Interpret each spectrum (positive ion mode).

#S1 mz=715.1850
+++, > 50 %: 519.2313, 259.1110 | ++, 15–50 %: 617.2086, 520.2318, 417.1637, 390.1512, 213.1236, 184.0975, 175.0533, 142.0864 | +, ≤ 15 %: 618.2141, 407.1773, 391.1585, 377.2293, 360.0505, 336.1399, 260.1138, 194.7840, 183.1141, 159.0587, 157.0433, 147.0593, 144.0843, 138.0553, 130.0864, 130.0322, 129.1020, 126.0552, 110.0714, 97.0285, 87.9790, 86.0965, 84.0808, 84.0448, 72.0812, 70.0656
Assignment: Likely formula C22H44N4O14P2S2 ([M+H]+, ion C22H45N4O14P2S2+). tR 1.8 min.
Candidates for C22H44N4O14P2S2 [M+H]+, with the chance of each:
0.49 Pantethine 4',4''-diphosphate, CC(C)(COP(=O)(O)O)C(O)C(=O)NCCC(=O)NCCSSCCNC(=O)CCNC(=O)C(O)C(C)(C)COP(=O)(O)O
0.51 other
Peak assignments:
m/z 70.0656 C4H8N+
m/z 72.0812 C4H10N+
m/z 84.0808 C5H10N+
m/z 86.0965 C5H12N+
m/z 97.0285 C5H5O2+
m/z 126.0552 C6H8NO2+
m/z 129.1020 C6H13N2O+
m/z 130.0322 C5H8NOS+
m/z 130.0864 C6H12NO2+
m/z 138.0553 C7H8NO2+
m/z 142.0864 C7H12NO2+
m/z 147.0593 C5H11N2OS+
m/z 157.0433 C6H9N2OS+
m/z 159.0587 C6H11N2OS+
m/z 184.0975 C9H14NO3+
m/z 213.1236 C10H17N2O3+
m/z 617.2086 C22H42N4O10PS2+ loss of H3PO4

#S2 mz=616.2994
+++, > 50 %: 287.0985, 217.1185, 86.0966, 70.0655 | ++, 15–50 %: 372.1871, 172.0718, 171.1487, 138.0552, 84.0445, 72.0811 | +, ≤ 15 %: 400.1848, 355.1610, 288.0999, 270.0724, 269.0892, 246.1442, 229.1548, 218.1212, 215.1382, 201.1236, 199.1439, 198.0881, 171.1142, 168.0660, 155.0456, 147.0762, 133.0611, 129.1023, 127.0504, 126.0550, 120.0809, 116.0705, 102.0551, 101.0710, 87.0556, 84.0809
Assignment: Small ions: 102.0551 C4H8NO2+, 101.0710 C4H9N2O+, 87.0556 C3H7N2O+, 86.0966 C5H12N+, 84.0809 C5H10N+, 84.0445 C4H6NO+, 72.0811 C4H10N+, 70.0655 C4H8N+. Possible markers: 86.0966 (leucine or isoleucine immonium), 84.0445 (glutamate or glutamine fragment), 70.0655 (proline immonium). tR 1.8 min.

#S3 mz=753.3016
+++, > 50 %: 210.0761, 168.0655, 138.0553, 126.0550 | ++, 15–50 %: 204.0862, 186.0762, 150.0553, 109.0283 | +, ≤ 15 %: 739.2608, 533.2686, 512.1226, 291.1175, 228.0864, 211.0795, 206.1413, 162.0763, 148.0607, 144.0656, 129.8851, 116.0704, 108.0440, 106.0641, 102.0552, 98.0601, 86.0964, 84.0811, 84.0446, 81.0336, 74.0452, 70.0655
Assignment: Ion formula probably C30H49N4O18+. tR 1.8 min.
Peak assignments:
m/z 70.0655 C4H8N+
m/z 81.0336 C5H5O+
m/z 84.0446 C4H6NO+
m/z 84.0811 C5H10N+
m/z 86.0964 C5H12N+
m/z 98.0601 C5H8NO+
m/z 102.0552 C4H8NO2+
m/z 108.0440 C6H6NO+
m/z 109.0283 C6H5O2+
m/z 116.0704 C5H10NO2+
m/z 126.0550 C6H8NO2+
m/z 138.0553 C7H8NO2+
m/z 144.0656 C6H10NO3+
m/z 148.0607 C5H10NO4+
m/z 150.0553 C8H8NO2+
m/z 162.0763 C6H12NO4+
m/z 168.0655 C8H10NO3+
m/z 186.0762 C8H12NO4+
m/z 204.0862 C8H14NO5+
m/z 210.0761 C10H12NO4+
m/z 228.0864 C10H14NO5+

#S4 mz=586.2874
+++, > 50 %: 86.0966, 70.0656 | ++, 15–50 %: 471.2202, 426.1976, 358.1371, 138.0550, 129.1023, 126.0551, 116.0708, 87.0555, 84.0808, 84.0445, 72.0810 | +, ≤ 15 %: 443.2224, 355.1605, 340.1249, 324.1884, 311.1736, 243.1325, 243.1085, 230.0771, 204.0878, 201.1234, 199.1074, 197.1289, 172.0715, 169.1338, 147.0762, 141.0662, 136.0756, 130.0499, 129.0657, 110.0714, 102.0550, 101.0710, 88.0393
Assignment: Small ions: 147.0762 C5H11N2O3+, 130.0499 C5H8NO3+, 129.0657 C5H9N2O2+, 116.0708 C5H10NO2+, 102.0550 C4H8NO2+, 101.0710 C4H9N2O+, 88.0393 C3H6NO2+, 87.0555 C3H7N2O+, 86.0966 C5H12N+, 84.0808 C5H10N+, 84.0445 C4H6NO+, 72.0810 C4H10N+, 70.0656 C4H8N+. Possible markers: 86.0966 (leucine or isoleucine immonium), 84.0808 (lysine or pipecolate immonium), 84.0445 (glutamate or glutamine fragment). tR 1.9 min.

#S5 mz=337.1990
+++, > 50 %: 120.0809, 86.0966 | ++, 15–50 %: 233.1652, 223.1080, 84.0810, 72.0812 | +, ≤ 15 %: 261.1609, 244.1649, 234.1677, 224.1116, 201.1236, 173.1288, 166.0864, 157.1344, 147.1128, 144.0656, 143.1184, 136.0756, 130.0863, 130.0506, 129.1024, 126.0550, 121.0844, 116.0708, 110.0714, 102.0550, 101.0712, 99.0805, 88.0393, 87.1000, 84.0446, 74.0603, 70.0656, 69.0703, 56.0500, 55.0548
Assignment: Small ions: 120.0809 C8H10N+, 86.0966 C5H12N+, 84.0810 C5H10N+, 84.0446 C4H6NO+, 72.0812 C4H10N+, 70.0656 C4H8N+. Possible markers: 120.0809 (phenylalanine immonium), 86.0966 (leucine or isoleucine immonium), 84.0810 (lysine or pipecolate immonium). tR 1.9 min.

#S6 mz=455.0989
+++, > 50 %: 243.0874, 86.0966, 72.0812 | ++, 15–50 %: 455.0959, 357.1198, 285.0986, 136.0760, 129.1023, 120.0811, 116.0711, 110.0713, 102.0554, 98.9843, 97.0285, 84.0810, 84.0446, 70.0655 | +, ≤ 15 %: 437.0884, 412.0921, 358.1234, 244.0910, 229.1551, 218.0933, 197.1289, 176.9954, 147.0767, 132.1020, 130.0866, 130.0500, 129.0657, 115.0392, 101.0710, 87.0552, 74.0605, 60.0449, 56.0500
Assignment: Formula candidates: C17H20N4O9P+ (100% of fragment height). Small ions: 130.0500 C5H8NO3+, 120.0811 C8H10N+, 116.0711 C5H10NO2+, 102.0554 C4H8NO2+, 101.0710 C4H9N2O+, 86.0966 C5H12N+, 84.0810 C5H10N+, 84.0446 C4H6NO+, 74.0605 C3H8NO+, 72.0812 C4H10N+, 70.0655 C4H8N+, 60.0449 C2H6NO+, 56.0500 C3H6N+. Possible markers: 120.0811 (phenylalanine immonium), 86.0966 (leucine or isoleucine immonium), 84.0810 (lysine or pipecolate immonium). tR 1.9 min.

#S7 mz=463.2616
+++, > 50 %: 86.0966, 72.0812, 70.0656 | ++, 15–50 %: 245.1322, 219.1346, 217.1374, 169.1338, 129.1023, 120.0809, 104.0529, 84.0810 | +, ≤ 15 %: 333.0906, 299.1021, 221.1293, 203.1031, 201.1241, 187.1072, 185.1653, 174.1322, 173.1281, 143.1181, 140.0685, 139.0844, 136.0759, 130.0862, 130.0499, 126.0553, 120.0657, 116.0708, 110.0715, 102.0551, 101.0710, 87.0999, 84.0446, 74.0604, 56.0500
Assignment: Likely formula C20H38N4O6S ([M+H]+, ion C20H39N4O6S+). tR 1.9 min.
Candidates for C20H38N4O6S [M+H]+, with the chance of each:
0.09 CCC(C)C(N)C(=O)NC(CCSC)C(=O)NC(C(=O)NC(C(=O)O)C(C)C)C(C)O (in silico)
0.03 CSCCC(NC(=O)C(N)CC(C)C)C(=O)NC(C(=O)NC(C(=O)O)C(C)C)C(C)O (in silico)
0.88 other
Peak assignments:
m/z 56.0500 C3H6N+
m/z 70.0656 C4H8N+
m/z 72.0812 C4H10N+
m/z 74.0604 C3H8NO+
m/z 84.0446 C4H6NO+
m/z 84.0810 C5H10N+
m/z 86.0966 C5H12N+
m/z 101.0710 C4H9N2O+
m/z 102.0551 C4H8NO2+
m/z 104.0529 C4H10NS+
m/z 110.0715 C5H8N3+
m/z 116.0708 C5H10NO2+
m/z 120.0657 C4H10NO3+
m/z 120.0809 C8H10N+
m/z 126.0553 C6H8NO2+
m/z 129.1023 C6H13N2O+
m/z 130.0499 C5H8NO3+
m/z 130.0862 C6H12NO2+
m/z 136.0759 C8H10NO+
m/z 143.1181 C7H15N2O+
m/z 169.1338 C9H17N2O+
m/z 173.1281 C8H17N2O2+
m/z 187.1072 C8H15N2O3+
m/z 201.1241 C9H17N2O3+
m/z 203.1031 C8H15N2O4+
m/z 217.1374 C10H21N2OS+
m/z 219.1346 C9H19N2O4+
m/z 221.1293 C12H17N2O2+
m/z 299.1021 C8H19N4O6S+

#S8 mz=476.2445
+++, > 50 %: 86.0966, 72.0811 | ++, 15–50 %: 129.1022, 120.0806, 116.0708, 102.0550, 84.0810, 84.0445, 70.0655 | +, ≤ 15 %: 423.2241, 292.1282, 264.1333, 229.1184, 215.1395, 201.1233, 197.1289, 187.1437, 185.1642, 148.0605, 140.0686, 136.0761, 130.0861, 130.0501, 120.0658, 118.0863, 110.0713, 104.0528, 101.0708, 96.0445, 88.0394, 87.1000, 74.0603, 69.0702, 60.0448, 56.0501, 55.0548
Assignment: Small ions: 136.0761 C8H10NO+, 130.0501 C5H8NO3+, 120.0806 C8H10N+, 118.0863 C5H12NO2+, 116.0708 C5H10NO2+, 102.0550 C4H8NO2+, 101.0708 C4H9N2O+, 88.0394 C3H6NO2+, 86.0966 C5H12N+, 84.0810 C5H10N+, 84.0445 C4H6NO+, 74.0603 C3H8NO+, 72.0811 C4H10N+, 70.0655 C4H8N+, 56.0501 C3H6N+. Possible markers: 120.0806 (phenylalanine immonium), 86.0966 (leucine or isoleucine immonium), 84.0810 (lysine or pipecolate immonium). tR 2.0 min.

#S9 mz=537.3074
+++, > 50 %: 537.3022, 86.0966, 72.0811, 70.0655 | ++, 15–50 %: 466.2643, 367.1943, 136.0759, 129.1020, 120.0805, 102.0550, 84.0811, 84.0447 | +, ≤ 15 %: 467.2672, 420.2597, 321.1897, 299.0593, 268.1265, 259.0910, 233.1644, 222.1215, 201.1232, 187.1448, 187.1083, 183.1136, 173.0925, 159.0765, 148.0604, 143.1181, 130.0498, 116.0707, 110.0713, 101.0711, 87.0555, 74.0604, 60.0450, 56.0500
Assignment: Small ions: 120.0805 C8H10N+, 116.0707 C5H10NO2+, 102.0550 C4H8NO2+, 101.0711 C4H9N2O+, 86.0966 C5H12N+, 84.0811 C5H10N+, 84.0447 C4H6NO+, 74.0604 C3H8NO+, 72.0811 C4H10N+, 70.0655 C4H8N+, 56.0500 C3H6N+. Possible markers: 120.0805 (phenylalanine immonium), 86.0966 (leucine or isoleucine immonium), 84.0811 (lysine or pipecolate immonium). tR 2.0 min.

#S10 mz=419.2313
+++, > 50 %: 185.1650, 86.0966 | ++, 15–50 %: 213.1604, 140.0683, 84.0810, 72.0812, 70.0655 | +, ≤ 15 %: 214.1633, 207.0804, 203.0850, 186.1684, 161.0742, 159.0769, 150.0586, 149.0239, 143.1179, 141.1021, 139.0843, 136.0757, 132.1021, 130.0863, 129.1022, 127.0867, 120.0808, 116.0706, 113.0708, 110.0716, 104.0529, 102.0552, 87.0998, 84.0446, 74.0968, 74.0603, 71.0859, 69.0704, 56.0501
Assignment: Small ions: 120.0808 C8H10N+, 116.0706 C5H10NO2+, 102.0552 C4H8NO2+, 86.0966 C5H12N+, 84.0810 C5H10N+, 84.0446 C4H6NO+, 72.0812 C4H10N+, 71.0859 C5H11+, 70.0655 C4H8N+. Possible markers: 86.0966 (leucine or isoleucine immonium), 84.0810 (lysine or pipecolate immonium), 70.0655 (proline immonium). tR 2.1 min.

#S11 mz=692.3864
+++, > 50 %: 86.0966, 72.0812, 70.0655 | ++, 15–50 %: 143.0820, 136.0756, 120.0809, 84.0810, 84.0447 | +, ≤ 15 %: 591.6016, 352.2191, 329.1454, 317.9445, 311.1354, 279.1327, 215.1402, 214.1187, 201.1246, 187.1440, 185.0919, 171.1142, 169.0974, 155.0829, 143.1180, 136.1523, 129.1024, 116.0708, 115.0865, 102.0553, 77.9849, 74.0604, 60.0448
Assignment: Small ions: 120.0809 C8H10N+, 116.0708 C5H10NO2+, 115.0865 C5H11N2O+, 102.0553 C4H8NO2+, 86.0966 C5H12N+, 84.0810 C5H10N+, 84.0447 C4H6NO+, 74.0604 C3H8NO+, 72.0812 C4H10N+, 70.0655 C4H8N+, 60.0448 C2H6NO+. Possible markers: 120.0809 (phenylalanine immonium), 86.0966 (leucine or isoleucine immonium), 84.0810 (lysine or pipecolate immonium). tR 2.1 min.

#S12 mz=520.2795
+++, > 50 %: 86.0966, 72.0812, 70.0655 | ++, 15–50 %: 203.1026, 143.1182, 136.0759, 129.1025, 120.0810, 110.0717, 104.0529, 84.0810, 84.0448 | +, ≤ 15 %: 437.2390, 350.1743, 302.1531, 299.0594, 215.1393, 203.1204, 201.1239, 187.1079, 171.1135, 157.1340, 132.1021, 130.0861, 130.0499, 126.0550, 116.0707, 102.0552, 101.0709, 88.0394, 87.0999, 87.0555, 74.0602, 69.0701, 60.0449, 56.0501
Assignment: Ion formula probably C25H38N5O7+. The call may need more than this one scan. tR 2.2 min.
Peak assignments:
m/z 56.0501 C3H6N+
m/z 60.0449 C2H6NO+
m/z 70.0655 C4H8N+
m/z 72.0812 C4H10N+
m/z 74.0602 C3H8NO+
m/z 84.0448 C4H6NO+
m/z 84.0810 C5H10N+
m/z 86.0966 C5H12N+
m/z 102.0552 C4H8NO2+
m/z 110.0717 C5H8N3+
m/z 116.0707 C5H10NO2+
m/z 120.0810 C8H10N+
m/z 129.1025 C6H13N2O+
m/z 130.0861 C6H12NO2+
m/z 132.1021 C6H14NO2+
m/z 136.0759 C8H10NO+
m/z 143.1182 C7H15N2O+
m/z 171.1135 C8H15N2O2+
m/z 201.1239 C9H17N2O3+
m/z 203.1026 C8H15N2O4+
m/z 437.2390 C21H33N4O6+ loss of C4H5NO

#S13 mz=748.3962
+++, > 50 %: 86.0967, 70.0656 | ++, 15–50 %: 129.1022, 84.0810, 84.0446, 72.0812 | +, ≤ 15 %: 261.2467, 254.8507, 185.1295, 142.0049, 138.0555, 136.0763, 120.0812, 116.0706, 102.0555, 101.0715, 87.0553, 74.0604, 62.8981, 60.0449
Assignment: Small ions: 138.0555 C7H8NO2+, 136.0763 C8H10NO+, 120.0812 C8H10N+, 116.0706 C5H10NO2+, 102.0555 C4H8NO2+, 101.0715 C4H9N2O+, 87.0553 C3H7N2O+, 86.0967 C5H12N+, 84.0810 C5H10N+, 84.0446 C4H6NO+, 74.0604 C3H8NO+, 72.0812 C4H10N+, 70.0656 C4H8N+, 60.0449 C2H6NO+. Possible markers: 86.0967 (leucine or isoleucine immonium), 84.0810 (lysine or pipecolate immonium), 84.0446 (glutamate or glutamine fragment). tR 2.2 min.

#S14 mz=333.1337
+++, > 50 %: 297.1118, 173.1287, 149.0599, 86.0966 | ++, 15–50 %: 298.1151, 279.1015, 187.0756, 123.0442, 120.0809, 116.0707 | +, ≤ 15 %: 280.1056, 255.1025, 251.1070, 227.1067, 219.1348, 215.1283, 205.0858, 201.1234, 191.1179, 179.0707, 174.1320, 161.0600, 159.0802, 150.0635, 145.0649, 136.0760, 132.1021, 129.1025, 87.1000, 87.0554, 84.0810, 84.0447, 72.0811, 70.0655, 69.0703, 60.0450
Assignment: Losses from the precursor: 2 H2O to 297.1118, 3 H2O to 279.1015, C6H10O4 to 187.0756. Small ions: 120.0809 C8H10N+, 116.0707 C5H10NO2+, 86.0966 C5H12N+, 84.0810 C5H10N+, 72.0811 C4H10N+, 70.0655 C4H8N+. Possible markers: 120.0809 (phenylalanine immonium), 86.0966 (leucine or isoleucine immonium). tR 2.3 min.

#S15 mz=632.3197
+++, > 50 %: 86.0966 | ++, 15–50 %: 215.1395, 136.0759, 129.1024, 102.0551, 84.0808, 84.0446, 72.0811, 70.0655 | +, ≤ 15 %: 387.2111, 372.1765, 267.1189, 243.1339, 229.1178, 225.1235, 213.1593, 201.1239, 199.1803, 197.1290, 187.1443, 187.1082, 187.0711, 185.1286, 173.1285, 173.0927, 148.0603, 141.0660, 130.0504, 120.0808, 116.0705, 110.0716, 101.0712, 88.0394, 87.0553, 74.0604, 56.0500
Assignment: Small ions: 120.0808 C8H10N+, 102.0551 C4H8NO2+, 101.0712 C4H9N2O+, 86.0966 C5H12N+, 84.0808 C5H10N+, 84.0446 C4H6NO+, 72.0811 C4H10N+, 70.0655 C4H8N+, 56.0500 C3H6N+. Possible markers: 86.0966 (leucine or isoleucine immonium), 84.0808 (lysine or pipecolate immonium), 84.0446 (glutamate or glutamine fragment). tR 2.3 min.

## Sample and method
Organism: Mus musculus
Acquired on: Q Exactive
Study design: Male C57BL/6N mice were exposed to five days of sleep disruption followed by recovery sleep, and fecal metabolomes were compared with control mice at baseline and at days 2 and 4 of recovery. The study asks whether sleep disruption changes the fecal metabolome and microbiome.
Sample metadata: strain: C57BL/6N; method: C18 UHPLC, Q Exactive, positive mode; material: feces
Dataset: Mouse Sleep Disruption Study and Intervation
